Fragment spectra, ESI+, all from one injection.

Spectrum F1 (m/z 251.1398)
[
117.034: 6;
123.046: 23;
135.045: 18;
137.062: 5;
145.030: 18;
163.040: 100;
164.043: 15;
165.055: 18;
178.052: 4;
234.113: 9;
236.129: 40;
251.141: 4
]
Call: Likely Caffeoyl putrescin, NCCCCNC(=O)C=Cc1ccc(O)c(O)c1 (C13H18N2O3, [M+H]+). Likely class: Cinnamic acids and derivatives. RT 0.5 min.
Ranked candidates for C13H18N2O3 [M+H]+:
  0.83 Caffeoyl putrescin, NCCCCNC(=O)C=Cc1ccc(O)c(O)c1
  0.17 something else

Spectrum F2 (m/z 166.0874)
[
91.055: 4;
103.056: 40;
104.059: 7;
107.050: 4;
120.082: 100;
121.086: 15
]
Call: Neutral losses: CH2O2 to 120.082. Ion formula probably C9H12NO2+. A better scan would help confirm this. RT 0.6 min.

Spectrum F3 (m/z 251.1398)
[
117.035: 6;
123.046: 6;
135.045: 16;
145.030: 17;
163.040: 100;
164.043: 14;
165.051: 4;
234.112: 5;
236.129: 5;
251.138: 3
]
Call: Candidate ion formulas, none certain: C13H19N2O3+ (42% of fragment height). Top candidate: [M+H]+ of C13H18N2O3. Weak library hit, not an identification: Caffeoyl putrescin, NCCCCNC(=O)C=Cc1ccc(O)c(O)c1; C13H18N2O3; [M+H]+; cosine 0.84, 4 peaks. RT 0.6 min.

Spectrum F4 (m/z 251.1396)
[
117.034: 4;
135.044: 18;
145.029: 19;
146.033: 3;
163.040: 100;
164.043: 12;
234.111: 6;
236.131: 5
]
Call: Likely Caffeoyl putrescin, NCCCCNC(=O)C=Cc1ccc(O)c(O)c1 (C13H18N2O3, [M+H]+). Likely class: Cinnamic acids and derivatives. RT 0.6 min.
Ranked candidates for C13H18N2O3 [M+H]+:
  0.87 Caffeoyl putrescin, NCCCCNC(=O)C=Cc1ccc(O)c(O)c1
  0.13 something else

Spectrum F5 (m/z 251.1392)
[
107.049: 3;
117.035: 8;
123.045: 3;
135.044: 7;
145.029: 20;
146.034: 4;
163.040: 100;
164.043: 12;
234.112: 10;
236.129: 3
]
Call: Neutral losses: NH3 to 234.112. Assigned ions: 234.112 C13H16NO3+, 163.040 C9H7O3+, 135.044 C8H7O2+. Likely Caffeoyl putrescin, NCCCCNC(=O)C=Cc1ccc(O)c(O)c1 (C13H18N2O3, [M+H]+). RT 0.7 min.
Ranked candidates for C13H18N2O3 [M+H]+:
  0.87 Caffeoyl putrescin, NCCCCNC(=O)C=Cc1ccc(O)c(O)c1
  0.13 something else

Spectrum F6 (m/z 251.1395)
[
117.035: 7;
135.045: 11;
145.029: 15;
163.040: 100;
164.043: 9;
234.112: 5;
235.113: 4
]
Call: Likely Caffeoyl putrescin, NCCCCNC(=O)C=Cc1ccc(O)c(O)c1 (C13H18N2O3, [M+H]+). RT 0.7 min.
Ranked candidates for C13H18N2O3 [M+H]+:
  0.87 Caffeoyl putrescin, NCCCCNC(=O)C=Cc1ccc(O)c(O)c1
  0.13 something else

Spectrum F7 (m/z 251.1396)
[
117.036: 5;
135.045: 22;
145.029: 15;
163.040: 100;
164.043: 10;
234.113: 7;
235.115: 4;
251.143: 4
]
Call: Assigned ions: 234.113 C13H16NO3+, 163.040 C9H7O3+, 135.045 C8H7O2+. Likely Caffeoyl putrescin, NCCCCNC(=O)C=Cc1ccc(O)c(O)c1 (C13H18N2O3, [M+H]+). Likely class: Cinnamic acids and derivatives. RT 0.7 min.
Ranked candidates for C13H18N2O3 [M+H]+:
  0.88 Caffeoyl putrescin, NCCCCNC(=O)C=Cc1ccc(O)c(O)c1
  0.12 something else

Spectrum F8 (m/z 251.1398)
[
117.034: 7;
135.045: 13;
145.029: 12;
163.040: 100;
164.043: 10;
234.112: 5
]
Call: Candidate ion formulas, none certain: C13H19N2O3+ (33% of fragment height). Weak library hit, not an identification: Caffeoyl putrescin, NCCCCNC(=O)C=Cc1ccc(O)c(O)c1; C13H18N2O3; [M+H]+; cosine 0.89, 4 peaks. RT 1.0 min.

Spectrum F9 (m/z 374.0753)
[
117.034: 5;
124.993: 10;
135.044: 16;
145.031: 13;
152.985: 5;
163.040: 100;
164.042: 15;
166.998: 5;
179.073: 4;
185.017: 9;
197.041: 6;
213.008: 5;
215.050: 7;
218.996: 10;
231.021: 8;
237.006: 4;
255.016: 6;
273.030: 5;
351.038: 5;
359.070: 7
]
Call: No confident formula. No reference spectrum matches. RT 2.1 min.

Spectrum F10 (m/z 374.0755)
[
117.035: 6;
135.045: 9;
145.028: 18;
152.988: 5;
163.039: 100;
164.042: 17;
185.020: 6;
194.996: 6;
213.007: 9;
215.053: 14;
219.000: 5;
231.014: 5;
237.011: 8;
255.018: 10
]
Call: No confident formula. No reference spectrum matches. RT 2.1 min.

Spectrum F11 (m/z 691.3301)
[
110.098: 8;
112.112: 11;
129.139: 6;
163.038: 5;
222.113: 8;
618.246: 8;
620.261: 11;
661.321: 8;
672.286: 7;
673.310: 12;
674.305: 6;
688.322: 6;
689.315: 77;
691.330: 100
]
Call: Small ions: 129.139 C7H17N2+, 112.112 C7H14N+. Candidate ion formulas, none certain: C41H47N4O4S+ (73% of fragment height); C35H48N4NaO9+ (73% of fragment height); C35H52N2O10P+ (73% of fragment height). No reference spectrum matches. RT 2.1 min.

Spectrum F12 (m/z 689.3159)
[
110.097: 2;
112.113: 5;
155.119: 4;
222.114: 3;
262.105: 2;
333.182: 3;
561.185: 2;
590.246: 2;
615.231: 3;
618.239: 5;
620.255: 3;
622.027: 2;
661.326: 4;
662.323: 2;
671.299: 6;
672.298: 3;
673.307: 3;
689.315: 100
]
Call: Small ions: 155.119 C8H15N2O+, 112.113 C7H14N+, 110.097 C7H12N+. No confident formula. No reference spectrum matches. RT 2.1 min.

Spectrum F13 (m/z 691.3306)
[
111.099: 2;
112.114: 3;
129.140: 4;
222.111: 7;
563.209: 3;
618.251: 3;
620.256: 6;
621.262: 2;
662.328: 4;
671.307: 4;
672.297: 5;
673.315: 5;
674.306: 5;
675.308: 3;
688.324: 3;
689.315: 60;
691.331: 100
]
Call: Candidate ion formulas, none certain: C41H47N4O4S+ (75% of fragment height); C35H48N4NaO9+ (75% of fragment height). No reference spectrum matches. RT 2.2 min.

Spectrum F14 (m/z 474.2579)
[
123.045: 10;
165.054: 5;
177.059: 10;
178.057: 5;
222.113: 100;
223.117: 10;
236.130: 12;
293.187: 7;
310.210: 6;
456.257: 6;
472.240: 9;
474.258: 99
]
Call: Likely Di-dihydrocaffeoyl spermidine, O=C(CCc1ccc(O)c(O)c1)NCCCCNCCCNC(=O)CCc1ccc(O)c(O)c1 (C25H35N3O6, [M+H]+). RT 2.2 min.
Ranked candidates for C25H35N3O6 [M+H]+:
  0.78 Di-dihydrocaffeoyl spermidine, O=C(CCc1ccc(O)c(O)c1)NCCCCNCCCNC(=O)CCc1ccc(O)c(O)c1
  0.06 NCCCCN(CCCNC(=O)CCc1ccc(O)c(O)c1)C(=O)CCc1ccc(O)c(O)c1
  0.03 NCCCNCCCCN(C(=O)CCc1ccc(O)c(O)c1)C(=O)CCc1ccc(O)c(O)c1
  0.03 NCCCN(CCCCNC(=O)CCc1ccc(O)c(O)c1)C(=O)CCc1ccc(O)c(O)c1
  0.10 something else

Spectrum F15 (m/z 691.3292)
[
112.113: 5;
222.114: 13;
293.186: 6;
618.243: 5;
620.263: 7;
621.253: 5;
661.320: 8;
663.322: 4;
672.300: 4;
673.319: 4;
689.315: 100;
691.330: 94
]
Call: No confident formula. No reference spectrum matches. RT 2.2 min.

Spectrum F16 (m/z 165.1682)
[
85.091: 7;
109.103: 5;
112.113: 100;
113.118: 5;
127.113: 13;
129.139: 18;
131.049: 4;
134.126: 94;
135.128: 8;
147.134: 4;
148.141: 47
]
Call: Neutral losses: NH3 to 148.141, CH5N to 134.126. No confident formula. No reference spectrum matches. RT 2.3 min.

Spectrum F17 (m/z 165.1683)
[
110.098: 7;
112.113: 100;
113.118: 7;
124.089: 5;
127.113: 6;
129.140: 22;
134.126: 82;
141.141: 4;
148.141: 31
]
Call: Neutral losses: NH3 to 148.141, CH5N to 134.126. No confident formula. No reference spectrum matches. RT 2.3 min.

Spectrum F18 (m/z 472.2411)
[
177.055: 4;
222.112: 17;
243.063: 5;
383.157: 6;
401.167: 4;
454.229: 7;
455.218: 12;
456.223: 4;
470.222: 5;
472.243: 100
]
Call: Neutral losses: H2O to 454.229. Likely formula C25H33N3O6 ([M+H]+, ion C25H34N3O6+). RT 2.3 min.

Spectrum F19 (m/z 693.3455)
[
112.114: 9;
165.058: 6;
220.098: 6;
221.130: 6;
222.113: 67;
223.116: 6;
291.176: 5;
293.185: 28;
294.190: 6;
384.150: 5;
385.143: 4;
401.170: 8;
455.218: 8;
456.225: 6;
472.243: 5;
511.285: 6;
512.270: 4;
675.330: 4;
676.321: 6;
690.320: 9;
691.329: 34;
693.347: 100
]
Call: Assigned ions: 293.185 C16H25N2O3+, 222.113 C12H16NO3+. Likely O=C(C=Cc1ccc(O)c(O)c1)NCCCN(CCCCNCCCNC(=O)CCc1ccc(O)c(O)c1)C(=O)CCc1ccc(O)c(O)c1 (C37H48N4O9, [M+H]+). RT 2.4 min.
Ranked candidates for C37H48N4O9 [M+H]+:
  0.73 O=C(C=Cc1ccc(O)c(O)c1)NCCCN(CCCCNCCCNC(=O)CCc1ccc(O)c(O)c1)C(=O)CCc1ccc(O)c(O)c1
  0.27 something else

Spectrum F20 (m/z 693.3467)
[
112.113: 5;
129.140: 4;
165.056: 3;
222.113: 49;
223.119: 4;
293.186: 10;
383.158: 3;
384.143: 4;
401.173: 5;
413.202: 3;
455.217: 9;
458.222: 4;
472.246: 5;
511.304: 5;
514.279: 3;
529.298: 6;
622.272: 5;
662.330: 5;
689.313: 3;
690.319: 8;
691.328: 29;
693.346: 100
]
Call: Peaks explained: 622.272 C33H40N3O9+, 293.186 C16H25N2O3+, 222.113 C12H16NO3+, 165.056 C9H9O3+, 129.140 C7H17N2+, 112.113 C7H14N+. Likely O=C(C=Cc1ccc(O)c(O)c1)NCCCN(CCCCNCCCNC(=O)CCc1ccc(O)c(O)c1)C(=O)CCc1ccc(O)c(O)c1 (C37H48N4O9, [M+H]+). RT 2.4 min.
Ranked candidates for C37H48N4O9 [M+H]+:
  0.71 O=C(C=Cc1ccc(O)c(O)c1)NCCCN(CCCCNCCCNC(=O)CCc1ccc(O)c(O)c1)C(=O)CCc1ccc(O)c(O)c1
  0.29 something else

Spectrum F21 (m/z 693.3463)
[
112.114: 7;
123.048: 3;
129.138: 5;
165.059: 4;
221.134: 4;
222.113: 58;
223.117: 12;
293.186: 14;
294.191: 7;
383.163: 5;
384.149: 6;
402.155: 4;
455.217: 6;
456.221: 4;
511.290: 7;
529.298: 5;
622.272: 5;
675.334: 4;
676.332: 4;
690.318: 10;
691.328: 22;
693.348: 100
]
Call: Assigned ions: 294.191 C13H28NO6+, 293.186 C16H25N2O3+, 222.113 C12H16NO3+, 129.138 C7H17N2+. Likely O=C(C=Cc1ccc(O)c(O)c1)NCCCN(CCCCNCCCNC(=O)CCc1ccc(O)c(O)c1)C(=O)CCc1ccc(O)c(O)c1 (C37H48N4O9, [M+H]+). RT 2.5 min.
Ranked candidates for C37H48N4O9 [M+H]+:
  0.72 O=C(C=Cc1ccc(O)c(O)c1)NCCCN(CCCCNCCCNC(=O)CCc1ccc(O)c(O)c1)C(=O)CCc1ccc(O)c(O)c1
  0.28 something else

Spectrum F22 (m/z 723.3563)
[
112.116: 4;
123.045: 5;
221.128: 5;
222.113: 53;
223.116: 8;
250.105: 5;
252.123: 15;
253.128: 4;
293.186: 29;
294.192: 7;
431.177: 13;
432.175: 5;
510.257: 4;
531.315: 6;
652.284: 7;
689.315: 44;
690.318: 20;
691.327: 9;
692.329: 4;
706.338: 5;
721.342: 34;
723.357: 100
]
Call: Neutral losses: CH4O to 691.327. Ion formula probably C38H51N4O10+. RT 2.5 min.

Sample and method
Organism: Solanum lycopersicum
Instrument: maXis
Sample metadata: method: maXis QTOF, C18, positive mode; material: petiole
Title: 3D Nightshade MaXis
Tags: Plant, Metabolomics, Untargeted Metabolomics, Nightshade
